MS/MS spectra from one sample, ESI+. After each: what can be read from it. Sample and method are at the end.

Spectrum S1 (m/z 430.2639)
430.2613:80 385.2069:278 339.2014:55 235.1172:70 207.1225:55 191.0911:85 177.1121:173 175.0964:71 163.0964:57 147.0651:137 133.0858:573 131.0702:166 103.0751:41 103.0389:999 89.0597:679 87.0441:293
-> Tentatively CCOC(=O)COCCOCCOCCOCCOCCOCCOCCO (C18H36O10, [M+NH4]+). Class: Carboxylic acids and derivatives. RT = 2.3 min.
Annotated peaks: 87.0441: C4H7O2+; 89.0597: C4H9O2+; 103.0389: C4H7O3+; 103.0751: C5H11O2+; 131.0702: C6H11O3+; 147.0651: C6H11O4+; 163.0964: C7H15O4+; 175.0964: C8H15O4+; 177.1121: C8H17O4+; 191.0911: C8H15O5+; 207.1225: C9H19O5+; 235.1172: C10H19O6+ (C8H21NO4 lost); 339.2014: C15H31O8+ (C3H9NO2 lost); 385.2069: C16H33O10+ (C2H7N lost); 430.2613: C18H40NO10+ precursor
Ranked candidates for C18H36O10 [M+NH4]+: CCOC(=O)COCCOCCOCCOCCOCCOCCOCCO (0.68); COC(=O)CCOCCOCCOCCOCCOCCOCCOCCO (0.05); something else (0.27)

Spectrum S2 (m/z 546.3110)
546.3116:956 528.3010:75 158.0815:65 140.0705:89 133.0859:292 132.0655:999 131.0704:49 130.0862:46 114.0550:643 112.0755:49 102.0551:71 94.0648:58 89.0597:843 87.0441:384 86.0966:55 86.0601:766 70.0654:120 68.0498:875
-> Ranked ion formulas (unconfirmed): C23H48NO13+ (score 0.50, explains 98%); C27H50NO6P2+ (score 0.33, explains 100%); C27H48NO8S+ (score 0.11, explains 98%). If right, neutral C23H47NO13, [M+H]+. If C23H48NO13+: main product ions: 528.3010 C23H46NO12+, 158.0815 C7H12NO3+, 140.0705 C7H10NO2+, 132.0655 C5H10NO3+, 131.0704 C6H11O3+, 130.0862 C6H12NO2+, 114.0550 C5H8NO2+, 112.0755 C6H10NO+, 102.0551 C4H8NO2+, 94.0648 C6H8N+, 89.0597 C4H9O2+, 87.0441 C4H7O2+, 86.0966 C5H12N+, 86.0601 C4H8NO+, 70.0654 C4H8N+, 68.0498 C4H6N+. RT = 2.4 min

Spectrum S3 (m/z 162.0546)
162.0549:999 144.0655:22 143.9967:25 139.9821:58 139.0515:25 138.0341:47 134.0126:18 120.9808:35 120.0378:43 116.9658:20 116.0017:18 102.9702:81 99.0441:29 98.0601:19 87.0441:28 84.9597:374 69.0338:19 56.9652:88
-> Tentative composition C9H8NO2+. This scan alone may not settle the call. RT = 2.2 min

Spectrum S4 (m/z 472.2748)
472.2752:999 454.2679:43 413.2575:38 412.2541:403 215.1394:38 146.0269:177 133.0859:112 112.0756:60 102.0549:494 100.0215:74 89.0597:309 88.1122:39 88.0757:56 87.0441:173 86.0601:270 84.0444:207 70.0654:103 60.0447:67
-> C21H38N5O7+; most likely C21H37N5O7 as [M+H]+. No structure assigned. This scan alone may not settle the call. RT = 2.3 min.
Annotated peaks: 60.0447: C2H6NO+; 70.0654: C4H8N+; 84.0444: C4H6NO+; 86.0601: C4H8NO+; 87.0441: C4H7O2+; 88.0757: C4H10NO+; 88.1122: C5H14N+; 89.0597: C4H9O2+; 102.0549: C4H8NO2+; 112.0756: C6H10NO+; 215.1394: C10H19N2O3+; 412.2541: C19H34N5O5+ (C2H4O2 lost); 454.2679: C21H36N5O6+ (H2O lost); 472.2752: C21H38N5O7+ precursor

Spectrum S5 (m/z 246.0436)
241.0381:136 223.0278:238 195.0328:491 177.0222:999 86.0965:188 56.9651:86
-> Reads as calcium adduct ion (CaC11H12NO3+). RT = 2.3 min

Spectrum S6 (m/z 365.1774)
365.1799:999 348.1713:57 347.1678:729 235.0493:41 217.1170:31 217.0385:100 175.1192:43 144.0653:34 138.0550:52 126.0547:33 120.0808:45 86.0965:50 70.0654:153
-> Mass differences fit H2O to 347.1678. By mass alone: 138.0550 C7H8NO2+, 120.0808 C8H10N+, 86.0965 C5H12N+, 70.0654 C4H8N+. Commonly read as 70.0654 (proline immonium), though other structures fit. RT = 2.2 min

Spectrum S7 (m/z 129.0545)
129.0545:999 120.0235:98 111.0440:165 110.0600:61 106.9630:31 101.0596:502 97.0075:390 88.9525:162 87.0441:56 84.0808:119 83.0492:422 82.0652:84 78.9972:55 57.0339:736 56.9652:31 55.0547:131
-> Mass differences fit H2O to 111.0440, CO to 101.0596, CH2O2 to 83.0492, C2H2O3 to 55.0547. By mass alone: 111.0440 C6H7O2+, 101.0596 C5H9O2+, 87.0441 C4H7O2+, 83.0492 C5H7O+, 57.0339 C3H5O+, 55.0547 C4H7+. RT = 2.5 min

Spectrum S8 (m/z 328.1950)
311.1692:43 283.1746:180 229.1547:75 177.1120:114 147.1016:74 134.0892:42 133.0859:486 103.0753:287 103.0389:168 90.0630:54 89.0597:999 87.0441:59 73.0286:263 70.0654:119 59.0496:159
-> Likely O=COCCOCCOCCOCCOCCOCCO (C13H26O8, [M+NH4]+). Class: Carboxylic acids and derivatives. RT = 2.3 min.
Annotated peaks: 59.0496: C3H7O+; 73.0286: C3H5O2+; 87.0441: C4H7O2+; 89.0597: C4H9O2+ (piece *CCOCCO); 103.0389: C4H7O3+; 103.0753: C5H11O2+; 147.1016: C7H15O3+ (C6H15NO5 lost); 177.1120: C8H17O4+ (piece *CCOCCOCCOCCO); 283.1746: C12H27O7+ (CH3NO lost); 311.1692: C13H27O8+ (NH3 lost)
Ranked candidates for C13H26O8 [M+NH4]+: O=COCCOCCOCCOCCOCCOCCO (0.72); something else (0.28)

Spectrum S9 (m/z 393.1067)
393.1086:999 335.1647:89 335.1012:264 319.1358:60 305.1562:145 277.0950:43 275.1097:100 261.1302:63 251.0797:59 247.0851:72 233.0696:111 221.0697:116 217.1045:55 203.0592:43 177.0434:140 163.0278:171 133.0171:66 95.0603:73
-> By mass alone: 95.0603 C5H7N2+. RT = 2.2 min

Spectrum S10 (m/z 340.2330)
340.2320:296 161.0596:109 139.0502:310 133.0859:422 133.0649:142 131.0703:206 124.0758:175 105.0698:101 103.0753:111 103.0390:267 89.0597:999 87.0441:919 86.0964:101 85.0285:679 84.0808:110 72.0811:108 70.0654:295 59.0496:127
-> Tentative composition C15H34NO7+. Another ion of the same compound would help confirm this. RT = 2.5 min.
Annotated peaks: 59.0496: C3H7O+; 70.0654: C4H8N+; 72.0811: C4H10N+; 84.0808: C5H10N+; 85.0285: C4H5O2+; 86.0964: C5H12N+; 87.0441: C4H7O2+; 89.0597: C4H9O2+; 103.0390: C4H7O3+; 103.0753: C5H11O2+; 105.0698: C8H9+; 124.0758: C7H10NO+; 131.0703: C6H11O3+; 133.0649: C9H9O+; 161.0596: C10H9O2+ (C5H25NO5 lost); 340.2320: C15H34NO7+ precursor

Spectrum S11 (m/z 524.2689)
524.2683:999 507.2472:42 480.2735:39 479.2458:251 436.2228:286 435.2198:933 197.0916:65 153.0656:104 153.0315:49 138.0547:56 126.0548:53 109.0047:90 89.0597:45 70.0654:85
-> Tentative composition C21H43NNaO12+. Another ion of the same compound would help confirm this. RT = 2.3 min.
Annotated peaks: 70.0654: C4H8N+; 89.0597: C4H9O2+; 126.0548: C6H8NO2+; 138.0547: C7H8NO2+; 435.2198: C18H36NaO10+ (C3H7NO2 lost); 479.2458: C20H40NaO11+ (CH3NO lost); 524.2683: C21H43NNaO12+ precursor

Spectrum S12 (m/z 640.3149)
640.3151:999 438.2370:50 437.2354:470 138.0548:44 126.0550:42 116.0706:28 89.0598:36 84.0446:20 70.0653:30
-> C26H51NNaO15+; most likely C26H51NO15 as [M+Na]+. No structure assigned. Class: Organooxygen compounds. Another ion of the same compound would help confirm this. RT = 2.5 min.
Annotated peaks: 70.0653: C4H8N+; 84.0446: C4H6NO+; 89.0598: C4H9O2+; 116.0706: C5H10NO2+; 126.0550: C6H8NO2+; 138.0548: C7H8NO2+; 437.2354: C18H38NaO10+; 640.3151: C26H51NNaO15+ precursor

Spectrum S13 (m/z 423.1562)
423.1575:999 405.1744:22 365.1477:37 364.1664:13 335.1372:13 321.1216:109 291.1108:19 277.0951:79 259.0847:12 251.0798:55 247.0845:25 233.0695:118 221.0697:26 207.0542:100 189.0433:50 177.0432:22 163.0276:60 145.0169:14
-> Reads as metal adduct ion. RT = 2.3 min

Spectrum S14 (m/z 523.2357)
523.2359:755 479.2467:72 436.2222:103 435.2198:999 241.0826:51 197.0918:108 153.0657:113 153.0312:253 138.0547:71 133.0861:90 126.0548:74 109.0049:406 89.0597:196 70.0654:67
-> By mass alone: 153.0657 C7H9N2O2+, 138.0547 C7H8NO2+, 126.0548 C6H8NO2+, 89.0597 C4H9O2+, 70.0654 C4H8N+. Commonly read as 89.0597 (polyethylene glycol unit), though other structures fit. RT = 2.3 min

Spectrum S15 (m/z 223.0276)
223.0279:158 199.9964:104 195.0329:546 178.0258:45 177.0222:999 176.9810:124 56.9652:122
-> Reads as calcium adduct ion (CaC9H11O4+). RT = 2.2 min

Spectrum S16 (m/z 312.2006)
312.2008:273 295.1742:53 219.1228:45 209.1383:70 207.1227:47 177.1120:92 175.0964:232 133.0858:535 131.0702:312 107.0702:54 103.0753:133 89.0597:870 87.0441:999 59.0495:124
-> C13H30NO7+; most likely C13H26O7 as [M+NH4]+. No structure assigned. RT = 2.4 min.
Annotated peaks: 59.0495: C3H7O+; 87.0441: C4H7O2+; 89.0597: C4H9O2+; 103.0753: C5H11O2+; 107.0702: C4H11O3+; 131.0702: C6H11O3+ (C7H19NO4 lost); 177.1120: C8H17O4+ (C5H13NO3 lost); 207.1227: C9H19O5+ (C4H11NO2 lost); 209.1383: C9H21O5+ (C4H9NO2 lost); 219.1228: C10H19O5+ (C3H11NO2 lost); 295.1742: C13H27O7+ (NH3 lost); 312.2008: C13H30NO7+ precursor
Ranked candidates for C13H26O7 [M+NH4]+: COCCOCCOCCOCCOCCC(=O)OC (0.29); OCCOCCOCCOCCOCCOCC1CO1 (0.04); COCCOCCOCCOCCOCCOCC=O (0.04); something else (0.63)

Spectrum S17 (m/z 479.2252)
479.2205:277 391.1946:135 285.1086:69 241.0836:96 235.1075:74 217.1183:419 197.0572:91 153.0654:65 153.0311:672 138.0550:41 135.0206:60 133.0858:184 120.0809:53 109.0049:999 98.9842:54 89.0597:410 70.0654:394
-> By mass alone: 120.0809 C8H10N+, 89.0597 C4H9O2+, 70.0654 C4H8N+. Commonly read as 89.0597 (polyethylene glycol unit), 70.0654 (proline immonium), though other structures fit. RT = 2.3 min

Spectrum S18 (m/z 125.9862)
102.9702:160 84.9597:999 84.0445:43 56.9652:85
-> Reads as calcium adduct ion (CaC3H4NO2+). RT = 2.2 min

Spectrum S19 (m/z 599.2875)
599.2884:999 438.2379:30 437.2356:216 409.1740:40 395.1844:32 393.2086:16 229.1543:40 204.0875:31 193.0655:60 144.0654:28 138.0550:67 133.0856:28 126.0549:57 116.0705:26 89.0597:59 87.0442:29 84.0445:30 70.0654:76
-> Mass differences fit C6H10O5 to 437.2356. By mass alone: 144.0654 C6H10NO3+, 138.0550 C7H8NO2+, 126.0549 C6H8NO2+, 116.0705 C5H10NO2+, 89.0597 C4H9O2+, 87.0442 C4H7O2+, 84.0445 C4H6NO+, 70.0654 C4H8N+. Commonly read as 89.0597 (polyethylene glycol unit), 70.0654 (proline immonium), though other structures fit. RT = 2.3 min

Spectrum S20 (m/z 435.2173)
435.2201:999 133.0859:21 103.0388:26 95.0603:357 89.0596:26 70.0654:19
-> By mass alone: 103.0388 C4H7O3+, 95.0603 C5H7N2+, 89.0596 C4H9O2+, 70.0654 C4H8N+. RT = 2.4 min

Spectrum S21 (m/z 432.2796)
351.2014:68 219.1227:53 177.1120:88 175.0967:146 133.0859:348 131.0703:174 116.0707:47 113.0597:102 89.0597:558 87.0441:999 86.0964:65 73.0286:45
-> Likely Nonaethylene glycol, OCCOCCOCCOCCOCCOCCOCCOCCOCCO (C18H38O10, [M+NH4]+). Class: Organooxygen compounds. RT = 2.2 min.
Annotated peaks: 73.0286: C3H5O2+; 87.0441: C4H7O2+; 89.0597: C4H9O2+ (piece *CCOCCO); 113.0597: C6H9O2+; 131.0703: C6H11O3+; 175.0967: C8H15O4+; 177.1120: C8H17O4+ (piece *CCOCCOCCOCCO); 219.1227: C10H19O5+; 351.2014: C16H31O8+ (C2H11NO2 lost)
Ranked candidates for C18H38O10 [M+NH4]+: Nonaethylene glycol, OCCOCCOCCOCCOCCOCCOCCOCCOCCO (0.77); something else (0.23)

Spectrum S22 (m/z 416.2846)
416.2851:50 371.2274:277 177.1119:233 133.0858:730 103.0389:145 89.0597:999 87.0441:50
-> C18H42NO9+; most likely C18H38O9 as [M+NH4]+. No structure assigned. Class: Organooxygen compounds. RT = 2.3 min.
Annotated peaks: 87.0441: C4H7O2+; 89.0597: C4H9O2+; 103.0389: C4H7O3+; 177.1119: C8H17O4+; 371.2274: C16H35O9+ (C2H7N lost); 416.2851: C18H42NO9+ precursor
Ranked candidates for C18H38O9 [M+NH4]+: 3,6,9,12,15,18,21,24-octaoxahexacosan-1-ol, CCOCCOCCOCCOCCOCCOCCOCCOCCO (0.41); something else (0.59)

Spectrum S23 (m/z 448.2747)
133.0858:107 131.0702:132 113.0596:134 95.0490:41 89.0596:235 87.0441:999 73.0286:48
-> Tentative composition C18H42NO11+. RT = 2.4 min.
Annotated peaks: 73.0286: C3H5O2+; 87.0441: C4H7O2+; 89.0596: C4H9O2+; 95.0490: C6H7O+; 113.0596: C6H9O2+; 131.0702: C6H11O3+

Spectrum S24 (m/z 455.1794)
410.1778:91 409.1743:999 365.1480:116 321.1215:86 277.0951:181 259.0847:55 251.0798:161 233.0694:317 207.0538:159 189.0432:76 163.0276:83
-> Reads as metal adduct ion. RT = 2.3 min

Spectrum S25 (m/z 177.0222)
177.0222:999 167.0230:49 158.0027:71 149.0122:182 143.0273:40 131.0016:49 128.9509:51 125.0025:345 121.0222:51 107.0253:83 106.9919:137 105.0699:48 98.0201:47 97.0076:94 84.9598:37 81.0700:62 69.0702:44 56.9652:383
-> Reads as calcium adduct ion (CaC8H9O2+). RT = 2.3 min

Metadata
Species: Homo sapiens
MS platform: Q Exactive
Study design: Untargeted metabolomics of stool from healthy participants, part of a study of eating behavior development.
Sample: method: C18 RP-UHPLC, Q Exactive, positive mode; extract: ethanol-water (9:1); clinical group: healthy; material: stool
Title: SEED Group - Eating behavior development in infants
